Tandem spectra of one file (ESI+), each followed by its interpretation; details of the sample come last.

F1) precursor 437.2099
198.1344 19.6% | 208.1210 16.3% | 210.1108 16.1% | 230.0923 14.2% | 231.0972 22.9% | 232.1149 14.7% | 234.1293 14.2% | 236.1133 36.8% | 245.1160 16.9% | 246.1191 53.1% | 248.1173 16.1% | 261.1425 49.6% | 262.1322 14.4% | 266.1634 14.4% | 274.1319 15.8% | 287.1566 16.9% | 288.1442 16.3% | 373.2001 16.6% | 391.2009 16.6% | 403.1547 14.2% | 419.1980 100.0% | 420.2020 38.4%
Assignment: Tentative composition C25H29N2O5+. A better scan would help confirm this. Confidence 0.81. Retention time: 3.5 min.
Annotated peaks: 419.1980 = C25H27N2O4+ (loss of H2O); 391.2009 = C24H27N2O3+ (loss of CH2O2); 287.1566 = C20H19N2+ (loss of C5H10O5); 261.1425 = C11H21N2O5+ (loss of C14H8); 245.1160 = C15H17O3+ (loss of C10H12N2O2); 234.1293 = C17H16N+; 231.0972 = C9H15N2O5+; 210.1108 = C11H16NO3+

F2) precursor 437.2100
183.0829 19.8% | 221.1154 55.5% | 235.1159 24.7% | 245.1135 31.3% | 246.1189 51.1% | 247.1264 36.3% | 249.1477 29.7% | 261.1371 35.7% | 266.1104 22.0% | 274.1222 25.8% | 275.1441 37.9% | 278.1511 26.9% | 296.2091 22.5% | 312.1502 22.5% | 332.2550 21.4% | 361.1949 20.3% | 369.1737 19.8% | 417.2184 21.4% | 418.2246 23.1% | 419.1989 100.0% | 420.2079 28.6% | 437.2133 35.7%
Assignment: Tentative composition C25H29N2O5+. A better scan would help confirm this. Confidence 0.81. Retention time: 3.5 min.
Annotated peaks: 419.1989 = C25H27N2O4+ (loss of H2O); 275.1441 = C20H19O+ (loss of C5H10N2O4); 274.1222 = C19H16NO+ (loss of C6H13NO4); 261.1371 = C18H17N2+ (loss of C7H12O5); 249.1477 = C15H21O3+ (loss of C10H8N2O2); 245.1135 = C10H17N2O5+ (loss of C15H12); 221.1154 = C13H17O3+

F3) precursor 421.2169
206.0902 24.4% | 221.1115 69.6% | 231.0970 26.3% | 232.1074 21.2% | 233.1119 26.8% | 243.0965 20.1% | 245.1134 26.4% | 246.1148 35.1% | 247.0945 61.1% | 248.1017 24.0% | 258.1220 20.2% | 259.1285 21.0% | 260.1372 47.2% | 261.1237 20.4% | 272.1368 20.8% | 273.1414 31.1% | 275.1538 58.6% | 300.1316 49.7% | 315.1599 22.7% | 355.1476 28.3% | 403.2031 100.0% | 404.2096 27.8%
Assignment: Neutral losses: H2O to 403.2031. Retention time: 3.5 min.

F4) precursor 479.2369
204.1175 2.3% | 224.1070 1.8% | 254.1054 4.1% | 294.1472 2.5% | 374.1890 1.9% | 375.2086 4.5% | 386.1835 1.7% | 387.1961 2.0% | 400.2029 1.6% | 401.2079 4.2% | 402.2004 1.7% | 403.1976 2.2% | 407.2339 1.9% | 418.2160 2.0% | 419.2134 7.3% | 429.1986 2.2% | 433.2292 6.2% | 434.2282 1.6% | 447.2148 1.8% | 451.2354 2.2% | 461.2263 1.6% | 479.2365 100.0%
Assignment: Neutral losses: H2O to 461.2263, CH2O2 to 433.2292, C2H4O2 to 419.2134. Retention time: 3.6 min.

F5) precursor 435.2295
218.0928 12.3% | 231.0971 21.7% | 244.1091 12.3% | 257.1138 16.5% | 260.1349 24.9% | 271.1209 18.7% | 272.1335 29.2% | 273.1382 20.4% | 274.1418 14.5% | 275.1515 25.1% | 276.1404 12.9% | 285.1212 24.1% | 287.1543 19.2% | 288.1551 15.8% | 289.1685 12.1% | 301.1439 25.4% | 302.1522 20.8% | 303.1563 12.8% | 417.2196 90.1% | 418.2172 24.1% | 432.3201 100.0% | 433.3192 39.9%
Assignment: Neutral losses: H2O to 417.2196, C6H10O4 to 289.1685. Retention time: 3.6 min.

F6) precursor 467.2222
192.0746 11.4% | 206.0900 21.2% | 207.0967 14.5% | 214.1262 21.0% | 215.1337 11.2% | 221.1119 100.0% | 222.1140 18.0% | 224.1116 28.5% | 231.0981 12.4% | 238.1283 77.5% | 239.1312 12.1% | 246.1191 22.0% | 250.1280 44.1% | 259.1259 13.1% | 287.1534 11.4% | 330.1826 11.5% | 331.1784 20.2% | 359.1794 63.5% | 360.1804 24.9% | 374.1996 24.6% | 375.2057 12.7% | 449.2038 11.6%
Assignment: Tentative formulas, best first: C23H35N2O6S+ (97% of fragment height). Retention time: 3.8 min.

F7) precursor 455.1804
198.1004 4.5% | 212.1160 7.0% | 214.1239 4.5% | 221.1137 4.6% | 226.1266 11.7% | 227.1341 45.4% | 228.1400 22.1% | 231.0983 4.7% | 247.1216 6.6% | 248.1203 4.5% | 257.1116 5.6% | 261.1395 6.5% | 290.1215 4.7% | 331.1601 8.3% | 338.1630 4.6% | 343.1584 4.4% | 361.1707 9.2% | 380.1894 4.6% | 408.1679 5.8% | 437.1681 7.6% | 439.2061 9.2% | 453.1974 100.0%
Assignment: Tentative composition C20H23N8O5+. Retention time: 3.9 min.

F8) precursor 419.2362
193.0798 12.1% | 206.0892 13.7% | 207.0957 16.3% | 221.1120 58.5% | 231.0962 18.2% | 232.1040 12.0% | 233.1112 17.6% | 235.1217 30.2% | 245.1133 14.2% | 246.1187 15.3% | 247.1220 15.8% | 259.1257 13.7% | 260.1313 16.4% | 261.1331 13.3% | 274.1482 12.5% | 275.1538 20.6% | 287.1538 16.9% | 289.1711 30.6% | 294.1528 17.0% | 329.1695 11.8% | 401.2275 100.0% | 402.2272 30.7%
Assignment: Tentative composition C26H31N2O3+. Retention time: 4.0 min.

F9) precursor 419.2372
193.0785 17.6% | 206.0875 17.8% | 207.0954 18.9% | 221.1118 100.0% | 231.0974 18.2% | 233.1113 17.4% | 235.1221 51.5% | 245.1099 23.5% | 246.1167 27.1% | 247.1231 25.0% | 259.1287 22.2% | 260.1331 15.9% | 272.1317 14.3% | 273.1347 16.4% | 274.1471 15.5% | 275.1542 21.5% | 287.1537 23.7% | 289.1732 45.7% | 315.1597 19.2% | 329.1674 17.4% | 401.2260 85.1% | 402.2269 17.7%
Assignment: Tentative composition C26H31N2O3+. Retention time: 4.0 min.

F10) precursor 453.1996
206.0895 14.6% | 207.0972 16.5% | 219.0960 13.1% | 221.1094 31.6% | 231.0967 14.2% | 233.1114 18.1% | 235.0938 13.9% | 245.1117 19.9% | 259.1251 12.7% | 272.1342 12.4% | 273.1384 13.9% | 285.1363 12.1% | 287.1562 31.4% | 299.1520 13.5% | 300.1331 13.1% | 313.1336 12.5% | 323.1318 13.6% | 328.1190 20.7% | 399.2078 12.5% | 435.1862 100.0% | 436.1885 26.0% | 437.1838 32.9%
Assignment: Tentative composition C26H30ClN2O3+. Confidence 0.65. Retention time: 4.0 min.
Annotated peaks: 435.1862 = C26H28ClN2O2+ (loss of H2O); 399.2078 = C26H27N2O2+ (loss of H3ClO); 323.1318 = C20H20ClN2+ (loss of C6H10O3); 221.1094 = C14H18Cl+
Ranked candidates for C26H29ClN2O3 [M+H]+: 0.47 Ambiguine D isonitrile, [C-]#[N+]C12C3OC3C(C)(C)C3=Nc4cccc5c4C3(O)C1(O)C(CC(Cl)C2(C)C=C)C5(C)C; 0.53 not listed

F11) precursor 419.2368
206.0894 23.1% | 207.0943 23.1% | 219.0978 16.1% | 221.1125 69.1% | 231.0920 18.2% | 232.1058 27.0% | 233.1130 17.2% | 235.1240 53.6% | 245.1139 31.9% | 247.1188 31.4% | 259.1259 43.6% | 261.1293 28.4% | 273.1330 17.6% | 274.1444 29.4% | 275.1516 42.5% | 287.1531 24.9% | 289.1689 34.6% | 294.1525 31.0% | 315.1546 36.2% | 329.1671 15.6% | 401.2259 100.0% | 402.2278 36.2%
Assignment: Tentative composition C26H31N2O3+. Retention time: 4.1 min.

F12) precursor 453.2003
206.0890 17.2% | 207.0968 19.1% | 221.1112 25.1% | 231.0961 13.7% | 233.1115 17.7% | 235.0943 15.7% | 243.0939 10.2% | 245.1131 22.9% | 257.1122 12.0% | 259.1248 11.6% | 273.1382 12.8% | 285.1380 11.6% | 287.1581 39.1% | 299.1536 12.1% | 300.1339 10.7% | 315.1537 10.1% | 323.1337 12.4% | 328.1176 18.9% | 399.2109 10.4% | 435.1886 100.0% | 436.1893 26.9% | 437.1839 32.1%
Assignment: Neutral losses: H2O to 435.1886, C6H12O6 to 273.1382. Retention time: 4.1 min.

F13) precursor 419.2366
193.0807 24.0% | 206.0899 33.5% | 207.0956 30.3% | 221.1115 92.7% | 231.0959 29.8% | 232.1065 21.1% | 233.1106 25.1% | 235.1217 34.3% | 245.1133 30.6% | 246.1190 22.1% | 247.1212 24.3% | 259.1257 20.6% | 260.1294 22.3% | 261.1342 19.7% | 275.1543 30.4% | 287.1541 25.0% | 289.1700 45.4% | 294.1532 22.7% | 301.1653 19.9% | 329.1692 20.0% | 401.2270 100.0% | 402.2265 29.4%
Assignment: Tentative composition C26H31N2O3+. Much of the strong signal is not assigned to this ion. Retention time: 4.1 min.

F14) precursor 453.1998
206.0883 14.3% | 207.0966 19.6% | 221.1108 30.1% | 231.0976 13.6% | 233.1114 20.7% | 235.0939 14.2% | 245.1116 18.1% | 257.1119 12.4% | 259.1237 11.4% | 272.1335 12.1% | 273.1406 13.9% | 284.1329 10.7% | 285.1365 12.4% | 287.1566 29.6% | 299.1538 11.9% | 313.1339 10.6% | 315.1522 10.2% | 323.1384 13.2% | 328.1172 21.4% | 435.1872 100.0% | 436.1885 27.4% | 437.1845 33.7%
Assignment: Tentative composition C26H30ClN2O3+. Retention time: 4.2 min.

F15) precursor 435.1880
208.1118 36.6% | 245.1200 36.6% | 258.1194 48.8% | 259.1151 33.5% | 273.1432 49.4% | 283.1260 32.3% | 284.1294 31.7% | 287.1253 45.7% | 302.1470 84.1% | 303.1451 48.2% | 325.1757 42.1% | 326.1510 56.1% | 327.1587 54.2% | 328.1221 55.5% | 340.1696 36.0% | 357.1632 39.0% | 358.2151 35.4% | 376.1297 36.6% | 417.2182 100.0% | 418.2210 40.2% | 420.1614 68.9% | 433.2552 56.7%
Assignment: Neutral losses: C5H8O4 to 303.1451. Retention time: 4.2 min.

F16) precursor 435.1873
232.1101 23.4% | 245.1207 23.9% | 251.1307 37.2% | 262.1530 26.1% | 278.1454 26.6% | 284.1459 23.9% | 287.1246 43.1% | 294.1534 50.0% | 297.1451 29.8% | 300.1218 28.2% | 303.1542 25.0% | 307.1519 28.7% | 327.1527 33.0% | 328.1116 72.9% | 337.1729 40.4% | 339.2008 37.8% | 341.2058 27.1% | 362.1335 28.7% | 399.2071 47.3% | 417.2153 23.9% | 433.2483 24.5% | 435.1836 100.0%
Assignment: Neutral losses: HCl to 399.2071. Retention time: 4.3 min.

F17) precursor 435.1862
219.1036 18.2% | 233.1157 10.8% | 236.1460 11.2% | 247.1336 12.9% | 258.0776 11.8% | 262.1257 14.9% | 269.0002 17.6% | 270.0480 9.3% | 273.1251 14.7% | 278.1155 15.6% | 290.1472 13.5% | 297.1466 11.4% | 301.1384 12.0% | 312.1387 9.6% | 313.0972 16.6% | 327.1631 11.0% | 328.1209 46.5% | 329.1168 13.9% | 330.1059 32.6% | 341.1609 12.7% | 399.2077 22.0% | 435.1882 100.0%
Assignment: Neutral losses: HCl to 399.2077. Retention time: 4.3 min.

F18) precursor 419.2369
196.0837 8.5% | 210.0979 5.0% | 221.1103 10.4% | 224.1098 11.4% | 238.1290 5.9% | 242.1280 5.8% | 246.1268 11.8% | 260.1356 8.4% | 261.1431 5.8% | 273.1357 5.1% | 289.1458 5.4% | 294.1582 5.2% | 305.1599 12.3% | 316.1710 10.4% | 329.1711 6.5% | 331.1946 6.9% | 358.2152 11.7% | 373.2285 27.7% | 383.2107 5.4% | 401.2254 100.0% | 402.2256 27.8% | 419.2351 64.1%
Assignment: Neutral losses: H2O to 401.2254, CH2O2 to 373.2285. Retention time: 4.4 min.

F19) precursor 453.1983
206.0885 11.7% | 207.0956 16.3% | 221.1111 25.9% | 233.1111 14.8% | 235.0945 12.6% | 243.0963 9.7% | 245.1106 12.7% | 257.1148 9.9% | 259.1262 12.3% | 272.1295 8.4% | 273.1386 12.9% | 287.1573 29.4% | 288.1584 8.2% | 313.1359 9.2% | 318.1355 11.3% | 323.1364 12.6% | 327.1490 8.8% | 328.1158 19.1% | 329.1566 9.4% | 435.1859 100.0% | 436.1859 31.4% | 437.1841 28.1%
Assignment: Tentative composition C26H30ClN2O3+. Confidence 0.65. Retention time: 4.4 min.
Annotated peaks: 435.1859 = C26H28ClN2O2+ (loss of H2O); 323.1364 = C19H19N2O3+ (loss of C7H11Cl); 313.1359 = C20H22ClO+ (loss of C6H8N2O2); 287.1573 = C19H24Cl+ (loss of C7H6N2O3); 272.1295 = C16H18NO3+ (loss of C10H12ClN); 259.1262 = C17H20Cl+ (loss of C9H10N2O3); 245.1106 = C16H18Cl+; 233.1111 = C15H18Cl+
Ranked candidates for C26H29ClN2O3 [M+H]+: 0.46 Ambiguine D isonitrile, [C-]#[N+]C12C3OC3C(C)(C)C3=Nc4cccc5c4C3(O)C1(O)C(CC(Cl)C2(C)C=C)C5(C)C; 0.54 not listed

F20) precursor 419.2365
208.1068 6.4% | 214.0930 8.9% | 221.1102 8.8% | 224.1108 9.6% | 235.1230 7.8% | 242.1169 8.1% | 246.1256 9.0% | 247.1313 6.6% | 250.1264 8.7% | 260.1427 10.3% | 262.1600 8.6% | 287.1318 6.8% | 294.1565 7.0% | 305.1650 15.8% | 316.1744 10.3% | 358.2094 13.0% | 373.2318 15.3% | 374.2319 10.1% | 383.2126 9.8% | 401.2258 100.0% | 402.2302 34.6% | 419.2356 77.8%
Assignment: Neutral losses: H2O to 401.2258, CH2O2 to 373.2318. Retention time: 4.4 min.

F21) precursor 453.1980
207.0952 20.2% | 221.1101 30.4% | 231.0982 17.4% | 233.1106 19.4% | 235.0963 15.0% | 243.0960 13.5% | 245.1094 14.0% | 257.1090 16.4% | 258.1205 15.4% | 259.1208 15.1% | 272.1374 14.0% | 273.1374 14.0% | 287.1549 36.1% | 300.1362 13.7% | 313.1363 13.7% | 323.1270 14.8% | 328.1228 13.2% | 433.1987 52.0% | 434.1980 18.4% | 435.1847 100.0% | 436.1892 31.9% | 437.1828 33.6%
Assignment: Tentative composition C26H30ClN2O3+. Confidence 0.65. Retention time: 4.4 min.
Annotated peaks: 435.1847 = C26H28ClN2O2+ (loss of H2O); 313.1363 = C20H22ClO+ (loss of C6H8N2O2); 245.1094 = C16H18Cl+; 233.1106 = C15H18Cl+; 221.1101 = C14H18Cl+; 207.0952 = C13H16Cl+
Ranked candidates for C26H29ClN2O3 [M+H]+: 0.45 Ambiguine D isonitrile, [C-]#[N+]C12C3OC3C(C)(C)C3=Nc4cccc5c4C3(O)C1(O)C(CC(Cl)C2(C)C=C)C5(C)C; 0.55 not listed

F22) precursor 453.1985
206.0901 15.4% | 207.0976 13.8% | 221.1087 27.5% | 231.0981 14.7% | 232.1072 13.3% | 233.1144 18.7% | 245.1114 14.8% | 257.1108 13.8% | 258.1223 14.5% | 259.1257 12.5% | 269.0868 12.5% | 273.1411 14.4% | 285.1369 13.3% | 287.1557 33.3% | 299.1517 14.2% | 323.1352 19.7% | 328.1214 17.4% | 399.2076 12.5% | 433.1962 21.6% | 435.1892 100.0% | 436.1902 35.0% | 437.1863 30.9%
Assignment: Tentative composition C26H30ClN2O3+. Retention time: 4.4 min.

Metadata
Acquired on: microQTOF
Study design: Purified natural product standards from a freshwater cyanobacteria culture collection, run on a microQTOF for a GNPS library. No experimental groups are compared.
Run type: standard
Material: Ambiguine D isonitrile
Method: microQTOF
Study: Freshwater Cyanobacteria Standards University of Hawaii at Manoa
